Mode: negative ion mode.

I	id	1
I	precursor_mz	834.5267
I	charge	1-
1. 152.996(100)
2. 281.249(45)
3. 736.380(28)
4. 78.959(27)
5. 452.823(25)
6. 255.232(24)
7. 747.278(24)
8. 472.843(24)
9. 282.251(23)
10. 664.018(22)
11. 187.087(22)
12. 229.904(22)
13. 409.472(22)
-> Tentative composition C46H77NO10P-. A better scan would help confirm this. Much of the strong signal is not assigned to this ion. Retention 15.7 min. CE 30.

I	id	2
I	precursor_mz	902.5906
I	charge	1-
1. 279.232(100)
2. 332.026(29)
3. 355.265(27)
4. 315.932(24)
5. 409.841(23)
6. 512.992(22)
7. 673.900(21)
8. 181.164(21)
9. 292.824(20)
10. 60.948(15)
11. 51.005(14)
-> Likely the lipid PC 42:8 (C50H84NO8P, [M+HCOO]-). Much of the strong signal is not assigned to this ion. Retention 15.7 min. CE 30.

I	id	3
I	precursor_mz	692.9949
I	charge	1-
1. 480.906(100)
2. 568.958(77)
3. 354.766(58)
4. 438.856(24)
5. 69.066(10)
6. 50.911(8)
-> Reads as inorganic or metal-containing ion. A better scan would help confirm this. Confidence 0.78. Retention 15.8 min. CE 30.

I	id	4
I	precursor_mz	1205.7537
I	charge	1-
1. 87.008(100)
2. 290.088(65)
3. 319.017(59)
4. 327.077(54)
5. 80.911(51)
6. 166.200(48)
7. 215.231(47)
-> Tentative composition C61H109N2O21-. Confidence 0.56. Retention 15.9 min. CE 30.
Peak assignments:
87.008 C3H3O3-
290.088 C11H16NO8-
327.077 C20H11N2O3-
Possible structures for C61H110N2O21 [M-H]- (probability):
16% GM3 d20:1/18:1, CCCCCCC=CCCCCCCCCCC(=O)NC(COC1OC(CO)C(OC2OC(CO)C(O)C(OC3(C(=O)O)CC(O)C(NC(C)=O)C(C(O)C(O)CO)O3)C2O)C(O)C1O)C(O)C=CCCCCCCCCCCCCCCC
7% GM3 d18:1/20:1, CCCCCCCCC=CCCCCCCCCCC(=O)NC(COC1OC(CO)C(OC2OC(CO)C(O)C(OC3(C(=O)O)CC(O)C(NC(C)=O)C(C(O)C(O)CO)O3)C2O)C(O)C1O)C(O)C=CCCCCCCCCCCCCC
7% GM3 d18:0/20:2, CCCCCC=CCC=CCCCCCCCCCC(=O)NC(COC1OC(CO)C(OC2OC(CO)C(O)C(OC3(C(=O)O)CC(O)C(NC(C)=O)C(C(O)C(O)CO)O3)C2O)C(O)C1O)C(O)CCCCCCCCCCCCCCC
70% none of these

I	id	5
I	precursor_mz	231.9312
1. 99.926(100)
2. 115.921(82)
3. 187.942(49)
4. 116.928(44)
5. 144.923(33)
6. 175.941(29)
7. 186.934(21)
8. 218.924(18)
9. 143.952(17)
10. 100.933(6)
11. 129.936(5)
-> Reads as inorganic or metal-containing ion. Confidence 0.80. Retention 15.9 min. CE 30.

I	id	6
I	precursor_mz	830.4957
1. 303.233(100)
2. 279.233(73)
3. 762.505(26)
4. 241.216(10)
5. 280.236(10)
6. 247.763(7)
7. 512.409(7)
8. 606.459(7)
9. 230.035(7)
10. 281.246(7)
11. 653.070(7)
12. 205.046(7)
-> Likely the lipid PS 38:5 (C44H76NO10P, [M+Na-2H]-). This ion alone may not settle the call. Confidence 0.87. Retention 15.9 min. CE 30.
Peak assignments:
279.233 C18H31O2-
281.246 C16H34NaO2-
303.233 C20H31O2-

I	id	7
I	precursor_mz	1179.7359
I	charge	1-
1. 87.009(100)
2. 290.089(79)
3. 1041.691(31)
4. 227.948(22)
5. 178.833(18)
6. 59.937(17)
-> [M-H]- of C59H108N2O21; a weak lead is GM3 d18:0/18:1, CCCCCCC=CCCCCCCCCCC(=O)NC(COC1OC(CO)C(OC2OC(CO)C(O)C(OC3(C(=O)O)CC(O)C(NC(C)=O)C(C(O)C(O)CO)O3)C2O)C(O)C1O)C(O)CCCCCCCCCCCCCCC or something close to it. Retention 15.9 min. CE 30.

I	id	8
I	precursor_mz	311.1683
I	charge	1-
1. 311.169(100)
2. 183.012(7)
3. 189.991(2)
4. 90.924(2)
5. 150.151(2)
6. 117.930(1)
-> Tentative composition C17H27O3S-. Confidence 0.63. Retention 15.9 min. CE 30.
Peak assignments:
183.012 C8H7O3S-
311.169 precursor
Possible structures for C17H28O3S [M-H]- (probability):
30% C11-LAS, CCCCCCC(CCCC)c1ccc(S(=O)(=O)O)cc1
8% 4-undecan-3-ylbenzenesulfonic acid, CCCCCCCCC(CC)c1ccc(S(=O)(=O)O)cc1
3% 4-undecylbenzenesulfonic acid, CCCCCCCCCCCc1ccc(S(=O)(=O)O)cc1
59% none of these

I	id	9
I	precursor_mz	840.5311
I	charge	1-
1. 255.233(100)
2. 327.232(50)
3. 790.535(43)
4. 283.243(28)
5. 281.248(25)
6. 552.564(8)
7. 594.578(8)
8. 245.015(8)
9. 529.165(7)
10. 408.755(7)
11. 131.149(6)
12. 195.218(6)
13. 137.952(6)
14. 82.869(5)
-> Tentative composition C46H80ClNO8P-. Confidence 0.65. Retention 16.0 min. CE 30.
Peak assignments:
255.233 C16H31O2-
281.248 C18H33O2-
283.243 C21H31-
327.232 C22H31O2-

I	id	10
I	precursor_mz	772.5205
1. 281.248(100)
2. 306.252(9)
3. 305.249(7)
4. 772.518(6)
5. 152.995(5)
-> Tentatively the lipid PE O-40:9 (C45H74NO7P, [M-H]-). The selected precursor is its M+2 isotope peak. Confidence 0.69. Retention 16.0 min. CE 30.

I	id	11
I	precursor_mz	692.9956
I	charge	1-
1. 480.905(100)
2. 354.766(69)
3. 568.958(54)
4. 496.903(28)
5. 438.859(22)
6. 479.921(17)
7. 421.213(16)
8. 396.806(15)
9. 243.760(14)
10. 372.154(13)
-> Reads as inorganic or metal-containing ion. Confidence 0.80. Retention 16.0 min. CE 30.

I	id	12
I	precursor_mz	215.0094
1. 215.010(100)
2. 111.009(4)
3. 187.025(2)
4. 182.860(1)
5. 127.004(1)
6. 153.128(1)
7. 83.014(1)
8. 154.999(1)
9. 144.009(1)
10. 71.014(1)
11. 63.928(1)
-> Tentative composition C10H3N2O4-. Retention 16.0 min. CE 30.

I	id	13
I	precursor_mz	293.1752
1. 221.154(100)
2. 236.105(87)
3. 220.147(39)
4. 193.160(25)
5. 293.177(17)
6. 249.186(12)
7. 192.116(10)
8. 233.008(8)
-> [M-H]- of C17H26O4; probably CC(C)(C)C1=CC(O)(CCC(=O)O)C=C(C(C)(C)C)C1=O or a near isomer. Confidence 0.81. Retention 16.1 min. CE 30.
Peak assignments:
192.116 C12H16O2-•
193.160 C13H21O-
220.147 C14H20O2-•
221.154 C14H21O2-
236.105 C13H16O4-•
249.186 C16H25O2-
293.177 precursor
Possible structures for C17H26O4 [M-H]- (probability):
44% CC(C)(C)C1=CC(O)(CCC(=O)O)C=C(C(C)(C)C)C1=O
56% none of these

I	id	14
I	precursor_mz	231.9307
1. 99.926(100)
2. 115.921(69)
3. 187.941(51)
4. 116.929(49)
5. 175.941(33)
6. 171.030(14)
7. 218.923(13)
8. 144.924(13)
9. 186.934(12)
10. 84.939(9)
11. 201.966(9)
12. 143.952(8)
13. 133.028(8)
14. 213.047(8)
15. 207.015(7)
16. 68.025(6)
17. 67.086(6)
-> Reads as inorganic or metal-containing ion. Confidence 0.80. Retention 16.1 min. CE 30.

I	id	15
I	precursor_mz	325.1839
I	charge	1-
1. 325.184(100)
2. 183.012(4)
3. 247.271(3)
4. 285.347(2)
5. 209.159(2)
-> Tentative composition C18H29O3S-. Retention 16.1 min. CE 30.

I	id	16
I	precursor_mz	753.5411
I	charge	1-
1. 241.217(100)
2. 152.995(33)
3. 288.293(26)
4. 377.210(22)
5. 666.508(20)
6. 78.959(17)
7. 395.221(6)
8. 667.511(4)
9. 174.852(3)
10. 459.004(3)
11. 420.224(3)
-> Ranked ion formulas (unconfirmed): C38H78N2O10P- 0.17. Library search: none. Retention 16.2 min. CE 30.

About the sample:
Mass spectrometer: Thermo Q Exactive Orbitrap
Study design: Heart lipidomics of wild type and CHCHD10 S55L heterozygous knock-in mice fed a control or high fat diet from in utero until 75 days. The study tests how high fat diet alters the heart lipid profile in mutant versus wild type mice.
Run type: pooled QC
Method: negative mode
Sample metadata: material: Heart; genotype: CHCHD10 S55L Het; sample source: Heart
Title: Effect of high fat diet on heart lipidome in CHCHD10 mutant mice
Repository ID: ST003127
